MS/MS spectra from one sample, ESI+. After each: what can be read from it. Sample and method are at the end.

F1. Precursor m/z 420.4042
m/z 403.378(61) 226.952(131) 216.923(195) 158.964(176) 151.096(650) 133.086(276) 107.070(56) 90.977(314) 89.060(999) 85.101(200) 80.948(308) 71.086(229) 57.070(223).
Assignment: Tentatively 2-[2-(2-octadecoxyethoxy)ethoxy]ethanol, CCCCCCCCCCCCCCCCCCOCCOCCOCCO or a related isomer (C24H50O4, [M+NH4]+). Class: Organooxygen compounds. Retention time: 547 s.
Peak assignments: 57.070 = C4H9+ | 71.086 = C5H11+ | 85.101 = C6H13+ | 107.070 = C4H11O3+ | 151.096 = C6H15O4+ | 403.378 = C24H51O4+
Possible structures for C24H50O4 [M+NH4]+ (probability): 2-[2-(2-octadecoxyethoxy)ethoxy]ethanol, CCCCCCCCCCCCCCCCCCOCCOCCOCCO (0.61) | CC(C)CCCCCCCCCCCCCCCOCCOCCOCCO (in silico) (0.03) | something else (0.36)

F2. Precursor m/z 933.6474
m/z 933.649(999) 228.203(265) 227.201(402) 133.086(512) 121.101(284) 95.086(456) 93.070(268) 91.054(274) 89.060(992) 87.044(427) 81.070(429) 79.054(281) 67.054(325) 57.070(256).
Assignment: Tentatively CCCCCCCCCCCC(=O)OCCOCCOCCOCCOCCOCCOCCOCCOCCOCCOCCOCCOC(=O)CCCCCCCCCCC or a related isomer (C48H94O15, [M+Na]+). A better scan would help confirm this. Retention time: 558 s.
Peak assignments: 57.070 = C4H9+ | 67.054 = C5H7+ | 79.054 = C6H7+ | 81.070 = C6H9+ | 87.044 = C4H7O2+ | 89.060 = C4H9O2+ | 91.054 = C7H7+ | 93.070 = C7H9+ | 95.086 = C7H11+ | 227.201 = C14H27O2+ | 933.649 = C48H94NaO15+ precursor
Possible structures for C48H94O15 [M+Na]+ (probability): CCCCCCCCCCCC(=O)OCCOCCOCCOCCOCCOCCOCCOCCOCCOCCOCCOCCOC(=O)CCCCCCCCCCC (0.61) | something else (0.39)

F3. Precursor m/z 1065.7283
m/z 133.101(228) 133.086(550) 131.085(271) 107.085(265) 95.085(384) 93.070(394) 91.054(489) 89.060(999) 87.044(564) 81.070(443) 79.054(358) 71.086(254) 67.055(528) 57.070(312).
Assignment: Likely formula C54H106O18 ([M+Na]+, ion C54H106NaO18+). Another ion of the same compound would help confirm this. Retention time: 553 s.
Peak assignments: 57.070 = C4H9+ | 67.055 = C5H7+ | 71.086 = C5H11+ | 79.054 = C6H7+ | 81.070 = C6H9+ | 87.044 = C4H7O2+ | 89.060 = C4H9O2+ | 91.054 = C7H7+ | 93.070 = C7H9+ | 95.085 = C7H11+ | 107.085 = C8H11+ | 131.085 = C10H11+

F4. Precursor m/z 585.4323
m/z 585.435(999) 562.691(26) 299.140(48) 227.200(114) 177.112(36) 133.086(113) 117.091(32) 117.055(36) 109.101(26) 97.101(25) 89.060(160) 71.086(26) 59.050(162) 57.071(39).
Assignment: Likely formula C31H62O8 ([M+Na]+, ion C31H62NaO8+). A better scan would help confirm this. Retention time: 545 s.
Peak assignments: 57.071 = C4H9+ | 59.050 = C3H7O+ | 71.086 = C5H11+ | 97.101 = C7H13+ | 109.101 = C8H13+ | 117.055 = C5H9O3+ | 117.091 = C6H13O2+ | 227.200 = C14H27O2+ | 585.435 = C31H62NaO8+ precursor
Possible structures for C31H62O8 [M+Na]+ (probability): CCCCCCCCCCCC(=O)OCCOCCOCCOCCOCCOCCOCCCCCCC (0.39) | something else (0.61)

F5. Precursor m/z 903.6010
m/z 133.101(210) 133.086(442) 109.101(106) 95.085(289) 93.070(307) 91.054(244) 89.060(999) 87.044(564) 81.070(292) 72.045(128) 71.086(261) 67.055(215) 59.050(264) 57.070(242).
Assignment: Small ions: 109.101 C8H13+, 95.085 C7H11+, 93.070 C7H9+, 91.054 C7H7+, 89.060 C4H9O2+, 87.044 C4H7O2+, 81.070 C6H9+, 72.045 C3H6NO+, 71.086 C5H11+, 67.055 C5H7+, 59.050 C3H7O+, 57.070 C4H9+. Possible markers: 91.054 (benzyl or tropylium), 89.060 (polyethylene glycol unit). Retention time: 555 s.

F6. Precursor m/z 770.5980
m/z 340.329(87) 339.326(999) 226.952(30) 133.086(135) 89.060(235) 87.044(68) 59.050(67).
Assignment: Likely formula C40H80O12 ([M+NH4]+, ion C40H84NO12+). Retention time: 548 s.
Peak assignments: 59.050 = C3H7O+ | 87.044 = C4H7O2+ | 89.060 = C4H9O2+ | 339.326 = C22H43O2+
Possible structures for C40H80O12 [M+NH4]+ (probability): CCCCCCCCCCCCCCCCCCCC(=O)OCCOCCOCCOCCOCCOCCOCCOCCOCCOCCO (in silico) (0.14) | CCCCCCCCC=CCCCCCCCCOCCOCCOCCOCCOCCOCCOCCOCCOCCOCCOCCO (in silico) (0.03) | something else (0.83)

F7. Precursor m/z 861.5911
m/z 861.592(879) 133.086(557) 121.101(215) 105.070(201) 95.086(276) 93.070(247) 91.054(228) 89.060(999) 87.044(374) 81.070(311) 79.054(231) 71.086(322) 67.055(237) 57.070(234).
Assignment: Tentative composition C44H86NaO14+. A better scan would help confirm this. Retention time: 539 s.
Peak assignments: 57.070 = C4H9+ | 67.055 = C5H7+ | 71.086 = C5H11+ | 79.054 = C6H7+ | 81.070 = C6H9+ | 87.044 = C4H7O2+ | 89.060 = C4H9O2+ | 91.054 = C7H7+ | 93.070 = C7H9+ | 95.086 = C7H11+ | 105.070 = C8H9+ | 861.592 = C44H86NaO14+ precursor
Possible structures for C44H86O14 [M+Na]+ (probability): CCCCCCCCCCCC(=O)OCCOCCOCCOCCOCCOCCOCCOCCOCCOCCOCCOC(=O)CCCCCCCCC (0.24) | something else (0.76)

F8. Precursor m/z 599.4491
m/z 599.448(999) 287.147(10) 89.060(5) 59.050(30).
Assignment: Tentative composition C32H64NaO8+. A better scan would help confirm this. Retention time: 551 s.
Peak assignments: 59.050 = C3H7O+ | 287.147 = C12H24NaO6+ | 599.448 = C32H64NaO8+ precursor

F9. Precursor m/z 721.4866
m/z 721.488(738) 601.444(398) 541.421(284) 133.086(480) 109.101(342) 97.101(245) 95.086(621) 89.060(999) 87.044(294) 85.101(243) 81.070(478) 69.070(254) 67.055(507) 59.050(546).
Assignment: Likely formula C39H70O10 ([M+Na]+, ion C39H70NaO10+). A better scan would help confirm this. Retention time: 547 s.
Peak assignments: 59.050 = C3H7O+ | 67.055 = C5H7+ | 69.070 = C5H9+ | 81.070 = C6H9+ | 85.101 = C6H13+ | 87.044 = C4H7O2+ | 95.086 = C7H11+ | 97.101 = C7H13+ | 109.101 = C8H13+ | 541.421 = C33H58NaO4+ | 721.488 = C39H70NaO10+ precursor

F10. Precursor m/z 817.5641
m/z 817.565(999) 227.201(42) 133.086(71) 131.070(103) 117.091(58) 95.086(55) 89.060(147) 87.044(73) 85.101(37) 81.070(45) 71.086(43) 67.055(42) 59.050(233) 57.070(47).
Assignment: Tentatively CCCCCCCCCCCC(=O)OCCOCCOCCOCCOCCOCCOCCOCCOCCOCCOC(=O)CCCCCCCCC or a related isomer (C42H82O13, [M+Na]+). A better scan would help confirm this. Retention time: 540 s.
Peak assignments: 57.070 = C4H9+ | 59.050 = C3H7O+ | 67.055 = C5H7+ | 71.086 = C5H11+ | 81.070 = C6H9+ | 85.101 = C6H13+ | 87.044 = C4H7O2+ | 89.060 = C4H9O2+ | 95.086 = C7H11+ | 117.091 = C6H13O2+ | 131.070 = C6H11O3+ | 227.201 = C14H27O2+ | 817.565 = C42H82NaO13+ precursor
Possible structures for C42H82O13 [M+Na]+ (probability): CCCCCCCCCCCC(=O)OCCOCCOCCOCCOCCOCCOCCOCCOCCOCCOC(=O)CCCCCCCCC (0.58) | something else (0.42)

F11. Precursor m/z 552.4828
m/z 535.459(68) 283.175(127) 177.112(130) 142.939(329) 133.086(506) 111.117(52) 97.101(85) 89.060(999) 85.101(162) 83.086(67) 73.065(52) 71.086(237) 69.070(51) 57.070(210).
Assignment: Tentatively CCCCCCCCCCCCCCCCCCOCCOCCOCCOCCOCCOCCO or a related isomer (C30H62O7, [M+NH4]+). Class: Organooxygen compounds. Retention time: 543 s.
Peak assignments: 57.070 = C4H9+ | 69.070 = C5H9+ | 71.086 = C5H11+ | 73.065 = C4H9O+ | 83.086 = C6H11+ | 85.101 = C6H13+ | 97.101 = C7H13+ | 111.117 = C8H15+ | 283.175 = C12H27O7+ | 535.459 = C30H63O7+
Possible structures for C30H62O7 [M+NH4]+ (probability): CCCCCCCCCCCCCCCCCCOCCOCCOCCOCCOCCOCCO (0.66) | something else (0.34)

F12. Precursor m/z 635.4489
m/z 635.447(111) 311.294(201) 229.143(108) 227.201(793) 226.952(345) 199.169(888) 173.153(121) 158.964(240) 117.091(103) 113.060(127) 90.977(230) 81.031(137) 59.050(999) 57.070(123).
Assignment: Tentative composition C35H64NaO8+. A better scan would help confirm this. Retention time: 547 s.
Peak assignments: 57.070 = C4H9+ | 59.050 = C3H7O+ | 81.031 = C3H6NaO+ | 113.060 = C6H9O2+ | 117.091 = C6H13O2+ | 173.153 = C10H21O2+ | 199.169 = C12H23O2+ | 227.201 = C14H27O2+ | 229.143 = C12H21O4+ | 311.294 = C20H39O2+ | 635.447 = C35H64NaO8+ precursor

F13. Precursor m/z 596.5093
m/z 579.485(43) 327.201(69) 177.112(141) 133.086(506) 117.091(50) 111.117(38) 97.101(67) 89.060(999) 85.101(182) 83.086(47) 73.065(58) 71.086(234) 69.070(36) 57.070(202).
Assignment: Tentatively CCCCCCCCCCCCCCCCCCOCCOCCOCCOCCOCCOCCOCCO or a related isomer (C32H66O8, [M+NH4]+). Class: Organooxygen compounds. Retention time: 541 s.
Peak assignments: 57.070 = C4H9+ | 71.086 = C5H11+ | 73.065 = C4H9O+ | 83.086 = C6H11+ | 85.101 = C6H13+ | 97.101 = C7H13+ | 117.091 = C6H13O2+ | 327.201 = C14H31O8+ | 579.485 = C32H67O8+
Possible structures for C32H66O8 [M+NH4]+ (probability): CCCCCCCCCCCCCCCCCCOCCOCCOCCOCCOCCOCCOCCO (0.51) | something else (0.49)

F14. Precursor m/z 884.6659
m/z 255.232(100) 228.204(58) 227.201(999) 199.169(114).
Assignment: Likely formula C46H90O14 ([M+NH4]+, ion C46H94NO14+). Retention time: 559 s.
Peak assignments: 199.169 = C12H23O2+ | 227.201 = C14H27O2+ | 255.232 = C16H31O2+
Possible structures for C46H90O14 [M+NH4]+ (probability): CCCCCCCCCCCC(=O)OCCOCCOCCOCCOCCOCCOCCOCCOCCOCCOCCOC(=O)CCCCCCCCCCC (0.30) | CCCCCCCCCCCCCC(=O)OCCOCCOCCOCCOCCOCCOCCOCCOCCOCCOCCOC(=O)CCCCCCCCC (in silico) (0.08) | something else (0.62)

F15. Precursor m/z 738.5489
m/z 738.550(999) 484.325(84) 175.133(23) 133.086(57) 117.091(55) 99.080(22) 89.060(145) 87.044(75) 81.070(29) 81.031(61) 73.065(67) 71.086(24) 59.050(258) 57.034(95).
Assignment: A weak lead: HexCer 34:1;O3, C40H77NO9, [M+Na]+. Another ion of the same compound would help confirm this. Retention time: 560 s.
Peak assignments: 57.034 = C3H5O+ | 59.050 = C3H7O+ | 71.086 = C5H11+ | 73.065 = C4H9O+ | 81.031 = C3H6NaO+ | 81.070 = C6H9+ | 87.044 = C4H7O2+ | 99.080 = C6H11O+ | 117.091 = C6H13O2+ | 175.133 = C9H19O3+ | 738.550 = C40H77NNaO9+ precursor

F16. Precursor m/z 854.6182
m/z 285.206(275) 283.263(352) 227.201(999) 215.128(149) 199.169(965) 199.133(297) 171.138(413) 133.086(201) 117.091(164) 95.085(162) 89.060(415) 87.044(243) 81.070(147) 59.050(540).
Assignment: Small ions: 171.138 C10H19O2+, 95.085 C7H11+, 89.060 C4H9O2+, 87.044 C4H7O2+, 81.070 C6H9+, 59.050 C3H7O+. Possible markers: 89.060 (polyethylene glycol unit). Retention time: 557 s.

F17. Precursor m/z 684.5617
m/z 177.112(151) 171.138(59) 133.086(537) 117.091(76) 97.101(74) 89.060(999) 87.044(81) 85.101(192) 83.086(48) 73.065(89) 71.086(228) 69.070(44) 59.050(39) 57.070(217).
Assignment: Tentatively CCCCCCCCCCCCCCCCCCOCCOCCOCCOCCOCCOCCOCCOCCOCCO or a related isomer (C36H74O10, [M+NH4]+). Class: Organooxygen compounds. Retention time: 538 s.
Peak assignments: 57.070 = C4H9+ | 69.070 = C5H9+ | 71.086 = C5H11+ | 73.065 = C4H9O+ | 83.086 = C6H11+ | 85.101 = C6H13+ | 87.044 = C4H7O2+ | 97.101 = C7H13+ | 117.091 = C6H13O2+ | 171.138 = C10H19O2+
Possible structures for C36H74O10 [M+NH4]+ (probability): CCCCCCCCCCCCCCCCCCOCCOCCOCCOCCOCCOCCOCCOCCOCCO (0.55) | something else (0.45)

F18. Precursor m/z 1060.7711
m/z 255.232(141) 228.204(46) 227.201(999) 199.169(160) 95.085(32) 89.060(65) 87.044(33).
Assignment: Likely formula C54H106O18 ([M+NH4]+, ion C54H110NO18+). Retention time: 552 s.
Peak assignments: 89.060 = C4H9O2+ | 199.169 = C12H23O2+ | 227.201 = C14H27O2+ | 255.232 = C16H31O2+
Possible structures for C54H106O18 [M+NH4]+ (probability): CCCCCCCCCCCC(=O)OCCOCCOCCOCCOCCOCCOCCOCCOCCOCCOCCOCCOCCOCCOCCOC(=O)CCCCCCCCCCC (in silico) (0.12) | CCCCCCCCCCCCCC(=O)OCCOCCOCCOCCOCCOCCOCCOCCOCCOCCOCCOCCOCCOCCOCCOC(=O)CCCCCCCCC (in silico) (0.05) | something else (0.83)

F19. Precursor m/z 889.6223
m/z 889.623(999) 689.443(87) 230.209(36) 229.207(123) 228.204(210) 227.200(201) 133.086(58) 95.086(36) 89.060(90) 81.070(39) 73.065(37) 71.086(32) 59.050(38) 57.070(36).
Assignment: Tentative composition C46H90NaO14+. Class: Glycerolipids. Retention time: 558 s.
Peak assignments: 57.070 = C4H9+ | 59.050 = C3H7O+ | 71.086 = C5H11+ | 73.065 = C4H9O+ | 81.070 = C6H9+ | 89.060 = C4H9O2+ | 95.086 = C7H11+ | 227.200 = C14H27O2+ | 689.443 = C34H66NaO12+ | 889.623 = C46H90NaO14+ precursor

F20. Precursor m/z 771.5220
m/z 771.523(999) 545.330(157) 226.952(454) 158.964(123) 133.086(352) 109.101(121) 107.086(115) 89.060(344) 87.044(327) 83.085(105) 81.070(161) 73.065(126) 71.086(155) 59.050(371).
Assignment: Small ions: 109.101 C8H13+, 107.086 C8H11+, 89.060 C4H9O2+, 87.044 C4H7O2+, 83.085 C6H11+, 81.070 C6H9+, 73.065 C4H9O+, 71.086 C5H11+, 59.050 C3H7O+. Possible markers: 89.060 (polyethylene glycol unit). Retention time: 560 s.

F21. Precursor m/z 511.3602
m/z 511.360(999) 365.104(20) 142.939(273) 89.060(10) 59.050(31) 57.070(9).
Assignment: Tentative composition C27H52NaO7+. Another ion of the same compound would help confirm this. Retention time: 541 s.

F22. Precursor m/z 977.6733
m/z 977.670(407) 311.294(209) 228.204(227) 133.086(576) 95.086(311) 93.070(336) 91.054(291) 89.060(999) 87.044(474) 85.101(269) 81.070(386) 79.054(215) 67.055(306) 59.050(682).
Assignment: Likely formula C50H98O16 ([M+Na]+, ion C50H98NaO16+). Class: Glycerolipids. Another ion of the same compound would help confirm this. Retention time: 556 s.
Peak assignments: 59.050 = C3H7O+ | 67.055 = C5H7+ | 79.054 = C6H7+ | 81.070 = C6H9+ | 85.101 = C6H13+ | 87.044 = C4H7O2+ | 89.060 = C4H9O2+ | 91.054 = C7H7+ | 93.070 = C7H9+ | 95.086 = C7H11+ | 311.294 = C20H39O2+ | 977.670 = C50H98NaO16+ precursor

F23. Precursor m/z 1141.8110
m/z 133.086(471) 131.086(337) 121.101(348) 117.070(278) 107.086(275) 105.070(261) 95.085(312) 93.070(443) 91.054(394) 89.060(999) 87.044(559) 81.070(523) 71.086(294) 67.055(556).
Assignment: Small ions: 131.086 C10H11+, 117.070 C9H9+, 107.086 C8H11+, 105.070 C8H9+, 95.085 C7H11+, 93.070 C7H9+, 91.054 C7H7+, 89.060 C4H9O2+, 87.044 C4H7O2+, 81.070 C6H9+, 71.086 C5H11+, 67.055 C5H7+. Possible markers: 91.054 (benzyl or tropylium), 89.060 (polyethylene glycol unit). Retention time: 540 s.

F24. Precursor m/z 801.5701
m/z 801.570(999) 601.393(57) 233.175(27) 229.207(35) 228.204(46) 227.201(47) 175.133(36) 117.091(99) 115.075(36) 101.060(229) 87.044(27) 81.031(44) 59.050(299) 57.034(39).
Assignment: Tentatively CCCCCCCCCCCC(=O)OCCOCCOCCOCCOCCOCCOCCOCCOCCOC(=O)CCCCCCCCCCC or a related isomer (C42H82O12, [M+Na]+). Another ion of the same compound would help confirm this. Retention time: 561 s.
Peak assignments: 57.034 = C3H5O+ | 59.050 = C3H7O+ | 81.031 = C3H6NaO+ | 87.044 = C4H7O2+ | 101.060 = C5H9O2+ | 115.075 = C6H11O2+ | 117.091 = C6H13O2+ | 175.133 = C9H19O3+ | 227.201 = C14H27O2+ | 233.175 = C12H25O4+ | 601.393 = C30H58NaO10+ | 801.570 = C42H82NaO12+ precursor

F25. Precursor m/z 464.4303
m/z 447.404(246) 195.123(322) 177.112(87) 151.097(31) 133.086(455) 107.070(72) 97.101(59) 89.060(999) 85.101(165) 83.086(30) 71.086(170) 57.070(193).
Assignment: Tentatively 2-[2-[2-(2-octadecoxyethoxy)ethoxy]ethoxy]ethanol, CCCCCCCCCCCCCCCCCCOCCOCCOCCOCCO or a related isomer (C26H54O5, [M+NH4]+). Class: Organooxygen compounds. Retention time: 545 s.
Peak assignments: 57.070 = C4H9+ | 71.086 = C5H11+ | 85.101 = C6H13+ | 97.101 = C7H13+ | 107.070 = C4H11O3+ | 195.123 = C8H19O5+ | 447.404 = C26H55O5+
Possible structures for C26H54O5 [M+NH4]+ (probability): 2-[2-[2-(2-octadecoxyethoxy)ethoxy]ethoxy]ethanol, CCCCCCCCCCCCCCCCCCOCCOCCOCCOCCO (0.68) | something else (0.32)

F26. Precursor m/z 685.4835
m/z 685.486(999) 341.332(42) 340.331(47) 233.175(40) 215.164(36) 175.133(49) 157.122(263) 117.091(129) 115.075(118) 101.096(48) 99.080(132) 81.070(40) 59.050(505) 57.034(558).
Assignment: Likely formula C36H70O10 ([M+Na]+, ion C36H70NaO10+). Another ion of the same compound would help confirm this. Retention time: 548 s.
Peak assignments: 57.034 = C3H5O+ | 59.050 = C3H7O+ | 81.070 = C6H9+ | 99.080 = C6H11O+ | 101.096 = C6H13O+ | 115.075 = C6H11O2+ | 117.091 = C6H13O2+ | 157.122 = C9H17O2+ | 175.133 = C9H19O3+ | 215.164 = C12H23O3+ | 233.175 = C12H25O4+ | 685.486 = C36H70NaO10+ precursor

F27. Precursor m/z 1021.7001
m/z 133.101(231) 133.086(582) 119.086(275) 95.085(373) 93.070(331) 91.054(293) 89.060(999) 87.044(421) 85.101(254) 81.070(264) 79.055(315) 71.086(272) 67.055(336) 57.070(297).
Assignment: Small ions: 119.086 C9H11+, 95.085 C7H11+, 93.070 C7H9+, 91.054 C7H7+, 89.060 C4H9O2+, 87.044 C4H7O2+, 85.101 C6H13+, 81.070 C6H9+, 79.055 C6H7+, 71.086 C5H11+, 67.055 C5H7+, 57.070 C4H9+. Possible markers: 91.054 (benzyl or tropylium), 89.060 (polyethylene glycol unit). Retention time: 554 s.

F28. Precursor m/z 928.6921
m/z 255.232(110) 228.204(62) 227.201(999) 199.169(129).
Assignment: Tentatively CCCCCCCCCCCC(=O)OCCOCCOCCOCCOCCOCCOCCOCCOCCOCCOCCOCCOC(=O)CCCCCCCCCCC or a related isomer (C48H94O15, [M+NH4]+). Class: Glycerolipids. Retention time: 557 s.
Peak assignments: 199.169 = C12H23O2+ | 227.201 = C14H27O2+ | 255.232 = C16H31O2+
Possible structures for C48H94O15 [M+NH4]+ (probability): CCCCCCCCCCCC(=O)OCCOCCOCCOCCOCCOCCOCCOCCOCCOCCOCCOCCOC(=O)CCCCCCCCCCC (0.54) | CCCCCCCCCCCCCC(=O)OCCOCCOCCOCCOCCOCCOCCOCCOCCOCCOCCOCCOC(=O)CCCCCCCCC (in silico) (0.05) | something else (0.41)

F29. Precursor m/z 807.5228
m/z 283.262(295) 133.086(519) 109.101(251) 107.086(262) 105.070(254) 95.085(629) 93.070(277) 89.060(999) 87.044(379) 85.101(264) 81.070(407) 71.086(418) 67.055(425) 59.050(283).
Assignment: Small ions: 109.101 C8H13+, 107.086 C8H11+, 105.070 C8H9+, 95.085 C7H11+, 93.070 C7H9+, 89.060 C4H9O2+, 87.044 C4H7O2+, 85.101 C6H13+, 81.070 C6H9+, 71.086 C5H11+, 67.055 C5H7+, 59.050 C3H7O+. Possible markers: 89.060 (polyethylene glycol unit). Retention time: 545 s.

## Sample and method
Sample origin: Homo sapiens
Instrument: Q Exactive
Study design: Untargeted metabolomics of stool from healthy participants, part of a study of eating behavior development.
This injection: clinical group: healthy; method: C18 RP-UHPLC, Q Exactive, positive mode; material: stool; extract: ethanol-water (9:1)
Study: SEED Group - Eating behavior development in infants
